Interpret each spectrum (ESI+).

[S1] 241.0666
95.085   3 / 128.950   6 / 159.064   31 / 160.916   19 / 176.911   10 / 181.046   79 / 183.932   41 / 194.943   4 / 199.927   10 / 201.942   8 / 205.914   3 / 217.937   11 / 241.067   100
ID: Tentatively triacetin, CC(=O)OCC(COC(C)=O)OC(C)=O or a related isomer (C9H14O6, [M+Na]+). Observed at 285 s.
Fragment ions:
- 95.085 = C7H11+
- 159.064 = C7H11O4+
- 181.046 = C7H10NaO4+
- 241.067 = C9H14NaO6+ (precursor)
Candidates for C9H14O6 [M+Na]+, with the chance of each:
- triacetin, CC(=O)OCC(COC(C)=O)OC(C)=O, p=33%
- dimethyl 3-acetyloxypentanedioate, COC(=O)CC(CC(=O)OC)OC(C)=O, p=3%
- something else, p=64%

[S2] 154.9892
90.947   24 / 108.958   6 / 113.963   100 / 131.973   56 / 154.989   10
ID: Reads as inorganic or metal-containing ion. Observed at 293 s.

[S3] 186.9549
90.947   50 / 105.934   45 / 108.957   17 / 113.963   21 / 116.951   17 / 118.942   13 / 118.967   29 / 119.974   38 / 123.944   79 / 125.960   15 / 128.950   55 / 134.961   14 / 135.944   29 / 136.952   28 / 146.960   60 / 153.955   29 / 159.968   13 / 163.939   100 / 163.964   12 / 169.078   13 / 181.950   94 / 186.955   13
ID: Reads as inorganic or metal-containing ion. Observed at 285 s.

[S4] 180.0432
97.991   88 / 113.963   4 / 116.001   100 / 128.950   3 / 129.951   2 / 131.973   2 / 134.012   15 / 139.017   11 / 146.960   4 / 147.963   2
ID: Reads as calcium adduct ion (CaC6H10N3O+). Observed at 281 s.

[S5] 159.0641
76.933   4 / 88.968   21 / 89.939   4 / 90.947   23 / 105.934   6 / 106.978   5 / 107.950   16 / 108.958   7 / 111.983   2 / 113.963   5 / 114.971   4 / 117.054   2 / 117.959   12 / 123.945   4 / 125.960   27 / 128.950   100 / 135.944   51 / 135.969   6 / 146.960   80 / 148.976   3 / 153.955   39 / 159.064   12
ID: Reads as inorganic or metal-containing ion. Observed at 285 s.

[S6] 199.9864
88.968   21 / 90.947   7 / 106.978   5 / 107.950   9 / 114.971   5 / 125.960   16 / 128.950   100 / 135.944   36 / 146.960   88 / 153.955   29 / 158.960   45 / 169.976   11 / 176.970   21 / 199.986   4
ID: Reads as inorganic or metal-containing ion. Observed at 284 s.

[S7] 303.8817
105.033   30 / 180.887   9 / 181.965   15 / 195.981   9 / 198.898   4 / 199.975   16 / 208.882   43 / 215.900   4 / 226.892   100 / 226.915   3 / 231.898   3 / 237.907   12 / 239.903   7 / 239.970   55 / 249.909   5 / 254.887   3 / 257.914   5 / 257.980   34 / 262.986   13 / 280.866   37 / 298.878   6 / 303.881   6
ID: Reads as inorganic or metal-containing ion. Observed at 292 s.

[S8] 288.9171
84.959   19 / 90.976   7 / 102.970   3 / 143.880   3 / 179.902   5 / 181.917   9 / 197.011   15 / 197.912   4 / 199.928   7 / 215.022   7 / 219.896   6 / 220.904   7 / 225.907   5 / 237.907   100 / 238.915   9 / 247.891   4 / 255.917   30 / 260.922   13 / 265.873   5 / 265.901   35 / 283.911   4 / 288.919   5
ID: Reads as inorganic or metal-containing ion. Observed at 294 s.

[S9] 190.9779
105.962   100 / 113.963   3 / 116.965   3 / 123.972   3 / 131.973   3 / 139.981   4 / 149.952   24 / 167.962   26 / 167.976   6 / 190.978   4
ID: Reads as inorganic or metal-containing ion. Observed at 283 s.

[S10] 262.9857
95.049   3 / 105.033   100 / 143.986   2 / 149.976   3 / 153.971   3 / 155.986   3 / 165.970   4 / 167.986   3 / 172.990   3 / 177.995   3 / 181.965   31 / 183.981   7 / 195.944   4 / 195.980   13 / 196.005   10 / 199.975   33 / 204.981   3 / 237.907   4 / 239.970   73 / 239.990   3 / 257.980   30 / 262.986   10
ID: Reads as inorganic or metal-containing ion. Observed at 294 s.

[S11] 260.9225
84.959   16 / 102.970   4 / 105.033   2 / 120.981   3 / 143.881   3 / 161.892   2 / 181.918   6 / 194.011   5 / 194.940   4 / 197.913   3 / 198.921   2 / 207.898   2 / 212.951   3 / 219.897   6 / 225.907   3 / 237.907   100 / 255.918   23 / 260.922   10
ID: Reads as inorganic or metal-containing ion. Observed at 292 s.

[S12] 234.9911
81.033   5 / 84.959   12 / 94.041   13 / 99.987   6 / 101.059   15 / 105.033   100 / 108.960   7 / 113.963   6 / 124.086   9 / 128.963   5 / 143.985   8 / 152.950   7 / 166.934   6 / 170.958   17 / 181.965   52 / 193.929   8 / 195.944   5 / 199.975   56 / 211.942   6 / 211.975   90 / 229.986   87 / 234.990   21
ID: Reads as inorganic or metal-containing ion. Observed at 293 s.

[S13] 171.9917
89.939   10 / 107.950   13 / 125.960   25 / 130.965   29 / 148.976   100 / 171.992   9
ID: Reads as inorganic or metal-containing ion. Observed at 282 s.

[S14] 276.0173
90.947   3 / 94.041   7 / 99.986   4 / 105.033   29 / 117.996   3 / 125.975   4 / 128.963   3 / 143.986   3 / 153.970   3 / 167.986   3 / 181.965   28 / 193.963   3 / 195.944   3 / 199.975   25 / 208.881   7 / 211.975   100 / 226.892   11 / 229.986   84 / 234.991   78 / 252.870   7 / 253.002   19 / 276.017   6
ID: Reads as inorganic or metal-containing ion. Observed at 294 s.

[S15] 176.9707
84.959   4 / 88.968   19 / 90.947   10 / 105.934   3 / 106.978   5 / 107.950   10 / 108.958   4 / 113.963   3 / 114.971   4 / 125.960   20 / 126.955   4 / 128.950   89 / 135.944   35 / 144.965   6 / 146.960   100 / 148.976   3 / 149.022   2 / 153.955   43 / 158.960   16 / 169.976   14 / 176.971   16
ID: Reads as inorganic or metal-containing ion. Observed at 288 s.

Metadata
Acquired on: Q Exactive
Sample: run type: blank
Project: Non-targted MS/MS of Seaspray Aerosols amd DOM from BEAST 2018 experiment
